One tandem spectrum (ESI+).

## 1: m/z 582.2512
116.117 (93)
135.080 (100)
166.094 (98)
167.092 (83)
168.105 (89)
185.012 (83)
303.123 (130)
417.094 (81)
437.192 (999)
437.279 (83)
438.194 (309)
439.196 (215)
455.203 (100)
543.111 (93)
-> Low-mass fragments fit 116.117 C5H14N3+. RT 6.2 min.

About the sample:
Instrument: maXis
Run type: blank
Title: 3D WinCF Tubes
MassIVE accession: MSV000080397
